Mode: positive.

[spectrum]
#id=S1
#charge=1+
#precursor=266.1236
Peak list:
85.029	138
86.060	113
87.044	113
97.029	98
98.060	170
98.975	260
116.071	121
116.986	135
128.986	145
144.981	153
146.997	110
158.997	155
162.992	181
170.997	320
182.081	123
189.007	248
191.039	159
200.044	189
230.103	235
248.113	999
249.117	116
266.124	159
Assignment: Ion C10H20NO7+, likely [M+H]+ of C10H19NO7; structure open. tR 18 s.

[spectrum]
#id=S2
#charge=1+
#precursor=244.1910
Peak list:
70.066	380 C4H8N+ (loss of C9H18O3)
81.070	34 C6H9+ (loss of C7H17NO3)
85.065	68 C5H9O+ (loss of C8H17NO2)
87.044	314 C4H7O2+ (loss of C9H19NO)
95.049	33 C6H7O+ (loss of C7H19NO2)
95.061	58
99.044	41 C5H7O2+ (loss of C8H19NO)
104.071	213 C4H10NO2+ (loss of C9H16O)
112.087	364
120.966	44
123.117	47 C9H15+ (loss of C4H11NO3)
127.087	51
130.050	97 C5H8NO3+ (loss of C8H18)
143.034	69
144.102	707 C7H14NO2+ (loss of C6H12O)
145.106	47
153.055	46
155.070	46
195.029	38
200.092	77
225.124	47
244.191	999 precursor
Assignment: Ion C13H26NO3+, likely [M+H]+ of C13H25NO3; structure open. tR 29 s.

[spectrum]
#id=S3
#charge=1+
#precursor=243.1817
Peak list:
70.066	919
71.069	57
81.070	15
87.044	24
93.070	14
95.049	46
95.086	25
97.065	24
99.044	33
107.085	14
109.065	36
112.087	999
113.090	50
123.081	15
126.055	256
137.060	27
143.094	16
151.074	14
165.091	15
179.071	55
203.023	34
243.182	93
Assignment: Low-mass fragments fit 70.066 C4H8N+. Candidate ion formulas, none certain: C11H23N4O2+ (78% of fragment height). tR 49 s.

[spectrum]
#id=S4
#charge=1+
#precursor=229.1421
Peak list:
81.070	248 C6H9+ (loss of C6H12O4)
85.065	448 C5H9O+ (loss of C7H12O3)
95.049	324 C6H7O+ (loss of C6H14O3)
95.086	244 C7H11+ (loss of C5H10O4)
99.044	356 C5H7O2+ (loss of C7H14O2)
107.086	276 C8H11+ (loss of C4H10O4)
109.065	422 C7H9O+ (loss of C5H12O3)
114.092	999
115.095	653
121.101	254 C9H13+ (loss of C3H8O4)
123.081	309 C8H11O+ (loss of C4H10O3)
125.060	310 C7H9O2+ (loss of C5H12O2)
130.123	398
133.102	948 C10H13+ (loss of C2H8O4)
135.081	272 C9H11O+ (loss of C3H10O3)
165.092	347 C10H13O2+ (loss of C2H8O2)
167.108	474 C10H15O2+ (loss of C2H6O2)
169.050	320
175.112	472 C12H15O+ (loss of 3 H2O)
193.086	269
193.123	776 C12H17O2+ (loss of 2 H2O)
211.098	245
Assignment: Ion C12H21O4+, likely [M+H]+ of C12H20O4; structure open. tR 64 s.

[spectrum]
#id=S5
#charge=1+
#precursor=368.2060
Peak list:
59.050	82 C3H7O+
71.050	216 C4H7O+
81.070	58 C6H9+
83.049	572 C5H7O+
85.065	64 C5H9O+
87.044	84 C4H7O2+
93.070	51 C7H9+
101.060	48 C5H9O2+
102.091	647 C5H12NO+
103.095	49
127.076	267 C7H11O2+
128.107	445 C7H14NO+
136.859	53
140.069	224 C5H11NNaO2+
181.084	999 C8H14NaO3+ (loss of C9H17NO3)
184.170	226 C11H22NO+ (loss of C6H9NaO5)
185.043	680 C6H10NaO5+ (loss of C11H21NO)
209.078	360 C9H14NaO4+ (loss of C8H17NO2)
213.771	50
219.807	46
331.369	53
368.206	810 precursor
Assignment: Ion C17H31NNaO6+, likely [M+Na]+ of C17H31NO6; structure open. This ion alone may not settle the call. tR 65 s.

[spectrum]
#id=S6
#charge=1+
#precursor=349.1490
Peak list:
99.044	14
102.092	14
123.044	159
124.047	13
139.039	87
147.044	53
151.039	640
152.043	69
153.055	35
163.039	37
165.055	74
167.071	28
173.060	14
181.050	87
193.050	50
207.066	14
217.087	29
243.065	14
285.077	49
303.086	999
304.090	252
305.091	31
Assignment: Ion formula probably C18H22NO6+. The selected precursor is its M+1 isotope peak. tR 69 s.

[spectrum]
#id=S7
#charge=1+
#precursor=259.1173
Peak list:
93.070	150 C7H9+ (loss of C5H10O6)
95.049	199 C6H7O+ (loss of C6H12O5)
99.044	146 C5H7O2+ (loss of C7H12O4)
102.092	236
109.065	153 C7H9O+ (loss of C5H10O5)
111.081	145 C7H11O+ (loss of C5H8O5)
123.080	134 C8H11O+ (loss of C4H8O5)
139.076	445 C8H11O2+ (loss of C4H8O4)
153.091	203 C9H13O2+ (loss of C3H6O4)
156.139	140
167.071	228 C9H11O3+ (loss of C3H8O3)
177.091	134 C11H13O2+ (loss of CH6O4)
179.107	146 C11H15O2+ (loss of CH4O4)
195.102	148 C11H15O3+ (loss of CH2O2 + H2O)
201.112	999 C10H17O4+ (loss of C2H2O2)
205.086	140 C12H13O3+ (loss of 3 H2O)
207.102	159
217.038	175
223.097	237 C12H15O4+ (loss of 2 H2O)
225.113	183
241.108	213 C12H17O5+ (loss of H2O)
259.117	433 precursor
Assignment: Ion formula probably C12H19O6+. tR 95 s.

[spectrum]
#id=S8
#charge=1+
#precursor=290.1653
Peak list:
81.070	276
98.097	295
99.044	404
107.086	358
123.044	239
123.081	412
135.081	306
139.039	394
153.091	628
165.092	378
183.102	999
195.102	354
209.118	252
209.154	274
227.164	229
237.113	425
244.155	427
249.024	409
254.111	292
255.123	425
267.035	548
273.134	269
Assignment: Low-mass fragments fit 107.086 C8H11+, 98.097 C6H12N+, 81.070 C6H9+. tR 107 s.

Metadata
Source: Homo sapiens
Instrument: Q Exactive
Time: day 3
Method: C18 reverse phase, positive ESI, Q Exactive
Extract: ethanol-water (9:1)
Material: arm skin swab
